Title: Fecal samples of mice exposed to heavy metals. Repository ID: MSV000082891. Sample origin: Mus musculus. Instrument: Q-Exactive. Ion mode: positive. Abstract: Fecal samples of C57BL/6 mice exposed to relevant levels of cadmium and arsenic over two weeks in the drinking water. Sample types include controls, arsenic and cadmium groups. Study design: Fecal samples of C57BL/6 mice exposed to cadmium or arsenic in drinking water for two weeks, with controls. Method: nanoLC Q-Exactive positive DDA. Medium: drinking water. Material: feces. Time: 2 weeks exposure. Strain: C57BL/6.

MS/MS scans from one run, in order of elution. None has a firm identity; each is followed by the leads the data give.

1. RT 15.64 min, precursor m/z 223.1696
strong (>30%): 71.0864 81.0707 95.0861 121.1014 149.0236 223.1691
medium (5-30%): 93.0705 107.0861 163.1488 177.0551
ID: Ion formula C14H23O2+; adduct and structure open.
Peaks:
  223.1691 precursor
  163.1488 C12H19+ loss of C2H4O2
  121.1014 C9H13+
  107.0861 C8H11+
  95.0861 C7H11+
  93.0705 C7H9+
  81.0707 C6H9+
  71.0864 C5H11+

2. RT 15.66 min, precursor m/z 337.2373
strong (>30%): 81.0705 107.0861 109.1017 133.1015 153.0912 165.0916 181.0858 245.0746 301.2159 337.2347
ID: Precursor loses 2 H2O to 301.2159. Fragments with one fitting formula: 133.1015 C10H13+, 109.1017 C8H13+, 107.0861 C8H11+, 81.0705 C6H9+.

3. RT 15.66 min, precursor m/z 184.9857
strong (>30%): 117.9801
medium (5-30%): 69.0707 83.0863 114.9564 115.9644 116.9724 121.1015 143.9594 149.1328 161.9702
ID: No confident match or formula.

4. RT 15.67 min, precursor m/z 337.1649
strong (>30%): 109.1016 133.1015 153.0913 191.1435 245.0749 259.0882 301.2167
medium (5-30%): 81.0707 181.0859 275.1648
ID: Ion formula probably C18H25O6+. This scan alone may not settle the call.
Peaks:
  275.1648 C17H23O3+ loss of CH2O3
  191.1435 C13H19O+
  181.0859 C10H13O3+
  153.0913 C9H13O2+
  133.1015 C10H13+
  109.1016 C8H13+
  81.0707 C6H9+

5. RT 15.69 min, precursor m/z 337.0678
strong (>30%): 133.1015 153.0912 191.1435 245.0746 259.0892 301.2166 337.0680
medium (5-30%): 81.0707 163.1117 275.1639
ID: Fragments with one fitting formula: 133.1015 C10H13+, 81.0707 C6H9+.

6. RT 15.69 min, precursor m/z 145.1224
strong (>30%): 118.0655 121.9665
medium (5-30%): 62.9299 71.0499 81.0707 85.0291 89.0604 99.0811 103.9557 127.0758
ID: Likely formula C8H16O2 ([M+H]+, ion C8H17O2+). Much of the strong signal is not assigned to this ion.

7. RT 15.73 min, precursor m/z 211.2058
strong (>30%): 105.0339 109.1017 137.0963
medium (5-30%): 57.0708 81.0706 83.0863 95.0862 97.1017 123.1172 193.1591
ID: Likely formula C14H26O ([M+H]+, ion C14H27O+).
Peaks:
  123.1172 C9H15+ loss of C5H12O
  109.1017 C8H13+
  97.1017 C7H13+
  95.0862 C7H11+
  83.0863 C6H11+
  81.0706 C6H9+
  57.0708 C4H9+

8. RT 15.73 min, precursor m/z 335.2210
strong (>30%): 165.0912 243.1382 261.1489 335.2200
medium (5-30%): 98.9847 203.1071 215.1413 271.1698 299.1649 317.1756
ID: Ion formula probably C20H31O4+. This scan alone may not settle the call.
Peaks:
  335.2200 precursor
  271.1698 C18H23O2+ loss of C2H8O2
  261.1489 C16H21O3+ loss of C4H10O
  203.1071 C13H15O2+
  165.0912 C10H13O2+
